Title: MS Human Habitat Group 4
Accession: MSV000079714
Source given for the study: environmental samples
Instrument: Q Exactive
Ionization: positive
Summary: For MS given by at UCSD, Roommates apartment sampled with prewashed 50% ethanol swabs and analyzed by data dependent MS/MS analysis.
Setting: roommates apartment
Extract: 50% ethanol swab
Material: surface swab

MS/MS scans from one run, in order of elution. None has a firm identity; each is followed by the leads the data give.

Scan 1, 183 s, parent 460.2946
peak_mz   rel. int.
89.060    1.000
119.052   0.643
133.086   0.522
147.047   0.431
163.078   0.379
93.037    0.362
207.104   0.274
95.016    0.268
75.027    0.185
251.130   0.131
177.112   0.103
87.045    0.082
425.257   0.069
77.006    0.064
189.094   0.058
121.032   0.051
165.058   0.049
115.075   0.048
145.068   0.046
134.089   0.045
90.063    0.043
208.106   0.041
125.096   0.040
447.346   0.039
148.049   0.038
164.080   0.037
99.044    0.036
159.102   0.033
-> Small ions: 89.060 C4H9O2+, 87.045 C4H7O2+.

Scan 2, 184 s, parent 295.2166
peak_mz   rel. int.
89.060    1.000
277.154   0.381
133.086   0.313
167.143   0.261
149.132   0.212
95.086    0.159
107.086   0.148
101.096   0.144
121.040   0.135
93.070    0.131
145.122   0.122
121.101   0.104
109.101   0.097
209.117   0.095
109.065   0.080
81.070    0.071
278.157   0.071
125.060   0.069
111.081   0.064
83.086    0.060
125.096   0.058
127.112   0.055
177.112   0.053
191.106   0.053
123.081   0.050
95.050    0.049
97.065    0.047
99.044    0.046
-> Small ions: 149.132 C11H17+, 121.101 C9H13+, 109.101 C8H13+, 107.086 C8H11+, 101.096 C6H13O+, 95.086 C7H11+, 93.070 C7H9+, 89.060 C4H9O2+, 83.086 C6H11+, 81.070 C6H9+.

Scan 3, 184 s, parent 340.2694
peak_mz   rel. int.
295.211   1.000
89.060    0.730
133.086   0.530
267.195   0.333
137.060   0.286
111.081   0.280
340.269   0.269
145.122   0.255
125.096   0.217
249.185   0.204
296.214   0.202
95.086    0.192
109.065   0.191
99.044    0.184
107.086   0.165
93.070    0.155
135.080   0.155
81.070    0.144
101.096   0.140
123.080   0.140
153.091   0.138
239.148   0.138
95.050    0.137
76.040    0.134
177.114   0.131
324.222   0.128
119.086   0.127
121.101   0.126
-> Tentative composition C16H38NO6+. The call may need more than this one scan.
Fragment ions: 81.070: C6H9+ | 89.060: C4H9O2+ | 93.070: C7H9+ | 95.050: C6H7O+ | 95.086: C7H11+ | 99.044: C5H7O2+ | 101.096: C6H13O+ | 107.086: C8H11+ | 109.065: C7H9O+ | 111.081: C7H11O+ | 119.086: C9H11+ | 121.101: C9H13+ | 135.080: C9H11O+ | 137.060: C8H9O2+ | 145.122: C8H17O2+ (C8H21NO4 lost) | 153.091: C9H13O2+ (C7H25NO4 lost) | 239.148: C10H23O6+ (C6H15N lost) | 295.211: C14H31O6+ (C2H7N lost) | 340.269: precursor
